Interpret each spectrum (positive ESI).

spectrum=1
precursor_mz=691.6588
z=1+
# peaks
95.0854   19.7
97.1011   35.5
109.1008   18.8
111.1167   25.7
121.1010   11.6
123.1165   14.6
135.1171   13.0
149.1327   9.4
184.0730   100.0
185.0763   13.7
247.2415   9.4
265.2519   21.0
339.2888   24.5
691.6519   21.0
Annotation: Fragments with one fitting formula: 149.1327 C11H17+, 135.1171 C10H15+, 123.1165 C9H15+, 121.1010 C9H13+, 111.1167 C8H15+, 109.1008 C8H13+, 97.1011 C7H13+, 95.0854 C7H11+. Retention time: 3832 s.

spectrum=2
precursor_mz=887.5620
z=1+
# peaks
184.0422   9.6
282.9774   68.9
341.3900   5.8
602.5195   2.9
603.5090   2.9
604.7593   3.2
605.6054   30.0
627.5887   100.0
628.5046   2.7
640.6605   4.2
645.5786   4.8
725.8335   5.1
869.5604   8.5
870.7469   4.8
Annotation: Ion C45H85NaO13P+, likely [M+Na]+ of C45H85O13P; structure open. Class: Glycerophospholipids. This scan alone may not settle the call. Retention time: 3833 s.
Fragment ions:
  627.5887: C39H79O5+

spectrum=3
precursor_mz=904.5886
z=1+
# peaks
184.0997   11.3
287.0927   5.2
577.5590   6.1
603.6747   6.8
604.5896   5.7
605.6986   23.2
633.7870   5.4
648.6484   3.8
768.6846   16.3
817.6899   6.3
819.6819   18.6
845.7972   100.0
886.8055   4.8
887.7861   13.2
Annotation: Tentative composition C47H87NO13P+. This scan alone may not settle the call. Some main peaks are unassigned, so the spectrum may be mixed. Retention time: 3838 s.

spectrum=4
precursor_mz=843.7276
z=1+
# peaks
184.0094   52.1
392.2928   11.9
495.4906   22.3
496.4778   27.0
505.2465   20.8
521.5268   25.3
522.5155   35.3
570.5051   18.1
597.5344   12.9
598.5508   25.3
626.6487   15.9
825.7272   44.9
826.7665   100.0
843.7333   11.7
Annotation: Tentative composition C53H96NO6+. The selected precursor is its M+1 isotope peak. Retention time: 3857 s.

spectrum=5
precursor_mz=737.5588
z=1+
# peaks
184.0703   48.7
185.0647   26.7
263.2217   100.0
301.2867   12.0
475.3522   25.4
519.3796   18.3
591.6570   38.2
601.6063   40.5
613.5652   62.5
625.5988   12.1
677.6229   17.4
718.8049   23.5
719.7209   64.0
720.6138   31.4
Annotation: Tentative composition C42H78N2O6P+. Retention time: 3863 s.

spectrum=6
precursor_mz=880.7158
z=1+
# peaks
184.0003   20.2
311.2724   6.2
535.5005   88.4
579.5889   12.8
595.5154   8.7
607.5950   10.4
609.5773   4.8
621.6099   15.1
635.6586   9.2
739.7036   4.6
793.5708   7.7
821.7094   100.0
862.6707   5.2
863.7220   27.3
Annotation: Tentative composition C52H99NO7P+. This scan alone may not settle the call. Retention time: 3870 s.
Fragment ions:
  184.0003: C3H7NO6P+
  311.2724: C23H35+

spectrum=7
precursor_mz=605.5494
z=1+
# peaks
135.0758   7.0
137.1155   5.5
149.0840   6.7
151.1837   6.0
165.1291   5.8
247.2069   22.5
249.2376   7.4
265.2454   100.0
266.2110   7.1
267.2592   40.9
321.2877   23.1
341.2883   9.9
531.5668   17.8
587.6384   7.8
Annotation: Tentative composition C39H73O4+. This scan alone may not settle the call. Some main peaks are unassigned, so the spectrum may be mixed. Retention time: 3872 s.

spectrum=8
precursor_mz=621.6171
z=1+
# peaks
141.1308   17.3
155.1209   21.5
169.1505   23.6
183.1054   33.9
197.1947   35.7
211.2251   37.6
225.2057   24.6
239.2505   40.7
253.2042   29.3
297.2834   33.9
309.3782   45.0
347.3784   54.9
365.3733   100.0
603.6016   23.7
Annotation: Tentative composition C41H81O3+. This scan alone may not settle the call. Some main peaks are unassigned, so the spectrum may be mixed. Retention time: 3880 s.

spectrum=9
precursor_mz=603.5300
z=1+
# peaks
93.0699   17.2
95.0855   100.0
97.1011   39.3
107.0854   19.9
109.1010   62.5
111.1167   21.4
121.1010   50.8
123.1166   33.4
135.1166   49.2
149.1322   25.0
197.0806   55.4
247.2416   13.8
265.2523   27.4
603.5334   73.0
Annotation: Ion C39H71O4+, likely [M+H-H2O]+ of C39H72O5; structure open. Class: Glycerolipids. Retention time: 3882 s.
Fragment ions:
  93.0699: C7H9+
  95.0855: C7H11+
  97.1011: C7H13+
  107.0854: C8H11+
  109.1010: C8H13+
  111.1167: C8H15+
  121.1010: C9H13+
  123.1166: C9H15+
  135.1166: C10H15+
  149.1322: C11H17+
  197.0806: C10H13O4+
  247.2416: C18H31+
  265.2523: C18H33O+
  603.5334: C39H71O4+ precursor

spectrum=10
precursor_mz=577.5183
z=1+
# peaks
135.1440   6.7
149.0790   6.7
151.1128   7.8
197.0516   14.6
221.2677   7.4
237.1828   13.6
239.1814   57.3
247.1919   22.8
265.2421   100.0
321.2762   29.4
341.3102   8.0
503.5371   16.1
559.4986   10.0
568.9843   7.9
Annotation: Tentative composition C37H69O4+. This scan alone may not settle the call. Retention time: 3886 s.

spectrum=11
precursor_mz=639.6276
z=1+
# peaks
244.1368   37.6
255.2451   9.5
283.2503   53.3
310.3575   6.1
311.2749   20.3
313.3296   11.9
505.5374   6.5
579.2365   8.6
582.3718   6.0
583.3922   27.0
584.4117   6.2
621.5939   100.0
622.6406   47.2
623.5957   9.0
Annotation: Tentative composition C41H83O4+. This scan alone may not settle the call. Some main peaks are unassigned, so the spectrum may be mixed. Retention time: 3890 s.

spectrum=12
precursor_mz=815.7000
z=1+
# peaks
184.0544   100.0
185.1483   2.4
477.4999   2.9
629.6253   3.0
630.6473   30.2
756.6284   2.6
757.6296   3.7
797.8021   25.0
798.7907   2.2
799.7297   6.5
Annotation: Composition C47H96N2O6P+; not identified further. Some main peaks are unassigned, so the spectrum may be mixed. Retention time: 3897 s.

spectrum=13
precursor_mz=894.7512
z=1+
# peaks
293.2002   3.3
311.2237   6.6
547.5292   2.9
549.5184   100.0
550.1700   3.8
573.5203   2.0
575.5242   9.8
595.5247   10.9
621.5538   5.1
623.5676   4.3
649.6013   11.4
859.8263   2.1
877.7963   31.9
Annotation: Tentative composition C57H100NO6+. This scan alone may not settle the call. Some main peaks are unassigned, so the spectrum may be mixed. Retention time: 3906 s.

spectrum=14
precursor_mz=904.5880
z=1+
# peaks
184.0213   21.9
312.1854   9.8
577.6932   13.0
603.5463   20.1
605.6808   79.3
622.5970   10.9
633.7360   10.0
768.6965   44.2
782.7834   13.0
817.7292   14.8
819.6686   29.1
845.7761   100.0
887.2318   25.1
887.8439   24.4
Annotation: Tentative composition C47H87NO13P+. Some main peaks are unassigned, so the spectrum may be mixed. Retention time: 3907 s.

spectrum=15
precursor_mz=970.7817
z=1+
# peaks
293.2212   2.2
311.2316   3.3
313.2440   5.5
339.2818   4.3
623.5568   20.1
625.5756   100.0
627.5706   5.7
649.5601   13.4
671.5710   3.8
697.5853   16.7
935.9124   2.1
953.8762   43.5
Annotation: Tentative composition C63H104NO6+. Retention time: 3908 s.
Fragment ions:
  625.5756: C39H77O5+
  627.5706: C42H75O3+

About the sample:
Organism: Homo sapiens
MS platform: LTQ Orbitrap Velos
Preparation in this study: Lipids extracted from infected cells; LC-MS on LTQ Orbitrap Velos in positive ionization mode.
Sample metadata: material: cells; treatment: mock infection; dose: MOI 5; strain: 2B4; time: 60 h post-infection; method: lipidomics, positive ionization, LTQ Orbitrap Velos
Project: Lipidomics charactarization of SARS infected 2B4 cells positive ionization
Tags: proteomics
